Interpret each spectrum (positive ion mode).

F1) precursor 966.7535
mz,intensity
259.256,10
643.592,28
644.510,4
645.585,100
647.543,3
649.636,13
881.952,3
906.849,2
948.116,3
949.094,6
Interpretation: Ion formula probably C63H100NO6+. Confidence 0.61. RT 71.3 min.

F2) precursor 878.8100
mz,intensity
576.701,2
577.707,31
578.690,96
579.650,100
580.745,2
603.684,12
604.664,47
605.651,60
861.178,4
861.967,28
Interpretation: Ion formula probably C55H106NO6+. The selected precursor is its M+2 isotope peak. RT 71.4 min.

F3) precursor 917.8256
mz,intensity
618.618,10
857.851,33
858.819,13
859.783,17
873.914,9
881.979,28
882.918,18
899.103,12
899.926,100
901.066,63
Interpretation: Ion formula probably C57H109N2O6+. This ion alone may not settle the call. RT 71.4 min.

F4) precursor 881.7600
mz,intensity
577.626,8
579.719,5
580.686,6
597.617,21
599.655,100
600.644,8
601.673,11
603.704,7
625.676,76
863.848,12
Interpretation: Composition C55H102NaO6+; not identified further. This scan alone may not settle the call. RT 71.5 min.

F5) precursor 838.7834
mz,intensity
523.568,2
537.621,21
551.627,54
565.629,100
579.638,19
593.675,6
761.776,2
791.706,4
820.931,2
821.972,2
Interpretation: Ion C52H104NO6+, likely [M+NH4]+ of C52H100O6; structure open. Confidence 0.75. RT 71.5 min.

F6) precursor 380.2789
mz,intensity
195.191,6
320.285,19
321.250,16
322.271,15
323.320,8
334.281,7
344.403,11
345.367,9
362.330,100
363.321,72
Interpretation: Ion formula probably C22H38NO4+. Much of the strong signal is not assigned to this ion. RT 71.5 min.

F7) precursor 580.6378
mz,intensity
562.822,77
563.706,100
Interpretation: Composition C39H82NO+; not identified further. This scan alone may not settle the call. RT 71.6 min.

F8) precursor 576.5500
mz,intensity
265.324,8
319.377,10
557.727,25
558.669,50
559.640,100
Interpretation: Ion formula probably C41H70N+. This scan alone may not settle the call. RT 71.6 min.

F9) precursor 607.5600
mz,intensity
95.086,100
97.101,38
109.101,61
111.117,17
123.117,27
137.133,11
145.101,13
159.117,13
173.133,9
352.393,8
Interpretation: Ranked ion formulas (unconfirmed): C38H75N2OS+, score 0.55. If right, neutral C38H74N2OS, [M+H]+. Assuming C38H75N2OS+: peaks explained: 109.101 C8H13+, 97.101 C7H13+, 95.086 C7H11+. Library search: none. RT 71.7 min.

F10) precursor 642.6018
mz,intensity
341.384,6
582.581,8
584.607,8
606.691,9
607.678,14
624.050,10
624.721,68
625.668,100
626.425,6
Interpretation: Ion formula probably C39H80NO5+. RT 71.8 min.

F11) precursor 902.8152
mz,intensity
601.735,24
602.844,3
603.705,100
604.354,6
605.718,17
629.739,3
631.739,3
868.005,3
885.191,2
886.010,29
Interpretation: Composition C57H108NO6+; not identified further. RT 71.8 min.

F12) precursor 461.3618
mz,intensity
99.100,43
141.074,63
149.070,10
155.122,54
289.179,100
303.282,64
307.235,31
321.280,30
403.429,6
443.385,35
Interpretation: Fragments: 321.280 C21H37O2+, 289.179 C18H25O3+. Ion formula probably C29H49O4+. Much of the strong signal is not assigned to this ion. RT 71.8 min.

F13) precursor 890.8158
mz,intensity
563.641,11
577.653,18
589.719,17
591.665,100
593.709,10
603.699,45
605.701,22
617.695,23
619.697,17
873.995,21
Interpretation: Ion formula probably C56H108NO6+. Confidence 0.64. RT 71.8 min.

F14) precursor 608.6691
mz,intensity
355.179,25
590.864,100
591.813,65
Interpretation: Ion formula probably C41H86NO+. RT 71.9 min.

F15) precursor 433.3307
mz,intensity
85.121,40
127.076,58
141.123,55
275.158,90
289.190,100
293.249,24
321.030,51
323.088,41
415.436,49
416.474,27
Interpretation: Main product ions: 293.249 C19H33O2+, 127.076 C7H11O2+. Ion formula probably C27H45O4+. Much of the strong signal is not assigned to this ion. RT 72.0 min.

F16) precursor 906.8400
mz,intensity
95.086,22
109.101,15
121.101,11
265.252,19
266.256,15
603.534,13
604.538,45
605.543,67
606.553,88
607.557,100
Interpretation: Small ions: 121.101 C9H13+, 109.101 C8H13+, 95.086 C7H11+. No formula scored well. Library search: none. RT 72.1 min.

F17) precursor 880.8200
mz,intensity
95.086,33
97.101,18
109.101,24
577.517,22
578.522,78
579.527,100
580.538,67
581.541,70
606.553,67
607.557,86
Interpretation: Small ions: 109.101 C8H13+, 97.101 C7H13+, 95.086 C7H11+. No formula scored well. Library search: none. RT 72.1 min.

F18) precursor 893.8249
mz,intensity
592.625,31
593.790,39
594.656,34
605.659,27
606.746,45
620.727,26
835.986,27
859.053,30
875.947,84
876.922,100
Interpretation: Ion formula probably C55H109N2O6+. This ion alone may not settle the call. RT 72.1 min.

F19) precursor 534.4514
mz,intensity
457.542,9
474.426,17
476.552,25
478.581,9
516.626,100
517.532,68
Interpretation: Ion formula probably C33H60NO4+. RT 72.4 min.

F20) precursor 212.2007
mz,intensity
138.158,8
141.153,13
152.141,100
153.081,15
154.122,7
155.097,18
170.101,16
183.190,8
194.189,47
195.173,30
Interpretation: Neutral losses: NH3 to 195.173. Assigned ions: 195.173 C13H23O+, 154.122 C9H16NO+. Composition C13H26NO+; not identified further. Much of the strong signal is not assigned to this ion. RT 72.6 min.

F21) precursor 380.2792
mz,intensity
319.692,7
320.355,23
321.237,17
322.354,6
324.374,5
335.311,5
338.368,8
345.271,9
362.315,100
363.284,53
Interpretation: Ion formula probably C22H38NO4+. RT 72.7 min.

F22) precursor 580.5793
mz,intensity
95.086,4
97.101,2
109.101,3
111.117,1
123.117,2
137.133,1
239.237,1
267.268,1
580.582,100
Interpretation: Small ions: 137.133 C10H17+, 123.117 C9H15+, 109.101 C8H13+, 97.101 C7H13+, 95.086 C7H11+. Ranked ion formulas (unconfirmed): C41H74N+, score 0.44. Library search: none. RT 72.7 min.

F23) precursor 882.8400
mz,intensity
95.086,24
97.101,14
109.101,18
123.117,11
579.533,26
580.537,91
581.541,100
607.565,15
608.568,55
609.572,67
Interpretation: Small ions: 123.117 C9H15+, 109.101 C8H13+, 97.101 C7H13+, 95.086 C7H11+. No formula scored well. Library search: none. RT 72.8 min.

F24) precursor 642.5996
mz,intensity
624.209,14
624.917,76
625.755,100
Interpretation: Ion formula probably C39H80NO5+. RT 72.8 min.

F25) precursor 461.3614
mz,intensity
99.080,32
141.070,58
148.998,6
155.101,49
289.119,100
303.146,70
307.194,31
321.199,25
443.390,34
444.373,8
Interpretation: Ion formula probably C29H49O4+. This scan alone may not settle the call. Much of the strong signal is not assigned to this ion. RT 72.9 min.

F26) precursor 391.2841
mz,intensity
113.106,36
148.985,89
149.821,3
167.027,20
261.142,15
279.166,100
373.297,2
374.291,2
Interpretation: Ion C24H39O4+, likely [M+H]+ of C24H38O4; structure open. Much of the strong signal is not assigned to this ion. RT 73.1 min.

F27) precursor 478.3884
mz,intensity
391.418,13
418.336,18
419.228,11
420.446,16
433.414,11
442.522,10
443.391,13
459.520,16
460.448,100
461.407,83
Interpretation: Ion formula probably C29H52NO4+. This scan alone may not settle the call. RT 73.1 min.

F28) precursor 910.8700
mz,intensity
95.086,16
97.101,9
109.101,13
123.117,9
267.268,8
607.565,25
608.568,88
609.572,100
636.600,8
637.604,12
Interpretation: Ion formula probably C57H114NO6+. The selected precursor is its M+2 isotope peak. Confidence 0.78. RT 73.3 min.

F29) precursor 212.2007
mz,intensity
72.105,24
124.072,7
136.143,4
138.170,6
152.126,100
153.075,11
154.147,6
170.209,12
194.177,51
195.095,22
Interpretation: Ion formula probably C13H26NO+. Much of the strong signal is not assigned to this ion. RT 73.7 min.

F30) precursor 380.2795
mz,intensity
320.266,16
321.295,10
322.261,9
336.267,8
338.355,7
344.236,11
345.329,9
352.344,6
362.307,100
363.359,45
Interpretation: Ion formula probably C22H38NO4+. Much of the strong signal is not assigned to this ion. RT 73.8 min.

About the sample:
Organism or sample type: Mus musculus; MERS coronavirus
Instrument: LTQ Orbitrap Velos
Material: lung
Treatment: icMERS-CoV MA1 infection, 5x10^4 pfu
Strain: C57BL/6J-hDPP4
Method: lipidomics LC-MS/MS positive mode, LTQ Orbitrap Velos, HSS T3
Time: day 7
Dose: 5x10^4 pfu
Study: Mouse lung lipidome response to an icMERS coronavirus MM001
